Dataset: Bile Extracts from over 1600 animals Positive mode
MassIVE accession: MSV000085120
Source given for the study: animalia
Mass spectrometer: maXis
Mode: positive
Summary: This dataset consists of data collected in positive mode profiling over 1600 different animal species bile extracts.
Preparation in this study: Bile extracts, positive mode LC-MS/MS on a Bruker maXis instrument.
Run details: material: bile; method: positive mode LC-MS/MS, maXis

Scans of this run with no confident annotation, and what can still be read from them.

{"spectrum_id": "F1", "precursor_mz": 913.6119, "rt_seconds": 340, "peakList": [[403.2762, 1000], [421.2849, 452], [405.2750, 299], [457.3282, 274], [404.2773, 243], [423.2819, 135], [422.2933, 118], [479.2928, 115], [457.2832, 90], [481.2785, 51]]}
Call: Tentative composition C52H85N2O11+. This scan alone may not settle the call.
Structure candidates for C52H84N2O11 [M+H]+, most likely first: CC(CCC(=O)NCC(=O)OC1CCC2(C)C(C1)CC(O)C1C2CC(O)C2(C)C(C(C)CCC(=O)NCC(=O)O)CCC12)C1CCC2C3C(O)CC4CC(O)CCC4(C)C3CC(O)C12C: 0.32; none of these: 0.68

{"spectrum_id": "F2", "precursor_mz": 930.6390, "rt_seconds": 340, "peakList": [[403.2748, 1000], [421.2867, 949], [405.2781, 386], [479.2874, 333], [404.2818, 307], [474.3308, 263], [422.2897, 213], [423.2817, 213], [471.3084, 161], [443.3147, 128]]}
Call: Tentative composition C52H88N3O11+. This ion alone may not settle the call.
Assigned peaks: m/z 403.2748 C27H35N2O+; m/z 474.3308 C27H44N3O4+

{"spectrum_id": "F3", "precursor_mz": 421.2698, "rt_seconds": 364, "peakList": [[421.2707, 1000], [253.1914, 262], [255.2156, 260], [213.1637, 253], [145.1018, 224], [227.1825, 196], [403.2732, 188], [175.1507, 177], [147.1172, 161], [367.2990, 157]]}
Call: The ion is C21H42O6P+. This ion alone may not settle the call.

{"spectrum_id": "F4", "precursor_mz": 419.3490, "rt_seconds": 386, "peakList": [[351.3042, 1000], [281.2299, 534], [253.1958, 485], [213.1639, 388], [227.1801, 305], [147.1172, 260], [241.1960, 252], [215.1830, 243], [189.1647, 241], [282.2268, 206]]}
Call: Tentative composition C27H47O3+.

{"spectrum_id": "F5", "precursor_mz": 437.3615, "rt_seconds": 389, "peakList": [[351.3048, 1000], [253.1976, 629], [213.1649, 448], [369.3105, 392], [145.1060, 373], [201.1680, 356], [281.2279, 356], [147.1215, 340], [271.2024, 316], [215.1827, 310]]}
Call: Tentative composition C27H49O4+. This ion alone may not settle the call. Some main peaks are unassigned, so the spectrum may be mixed.

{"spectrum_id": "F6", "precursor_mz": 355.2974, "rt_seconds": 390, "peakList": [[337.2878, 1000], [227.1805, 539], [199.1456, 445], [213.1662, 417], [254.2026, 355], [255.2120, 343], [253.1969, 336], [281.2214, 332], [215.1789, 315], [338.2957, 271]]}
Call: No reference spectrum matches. Formula: undetermined. Losses from the precursor: H2O to 337.2878.

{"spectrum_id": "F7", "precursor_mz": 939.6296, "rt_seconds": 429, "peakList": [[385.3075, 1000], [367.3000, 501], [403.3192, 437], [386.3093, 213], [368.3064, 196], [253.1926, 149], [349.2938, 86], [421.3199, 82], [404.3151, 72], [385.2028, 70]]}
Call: Tentative composition C54H92KO10+. This ion alone may not settle the call.
Assigned peaks: m/z 349.2938 C19H41O5+; m/z 385.3075 C26H41O2+; m/z 403.3192 C26H43O3+; m/z 421.3199 C28H46K+

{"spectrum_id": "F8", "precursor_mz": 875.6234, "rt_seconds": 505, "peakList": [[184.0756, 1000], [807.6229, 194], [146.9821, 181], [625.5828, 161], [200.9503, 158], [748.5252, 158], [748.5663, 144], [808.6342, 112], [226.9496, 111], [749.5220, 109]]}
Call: Probably PC 42:8, C50H84NO8P, as [M+NH4]+.
Assigned peaks: m/z 184.0756 C12H10NO+; m/z 748.5252 C43H75NO7P+
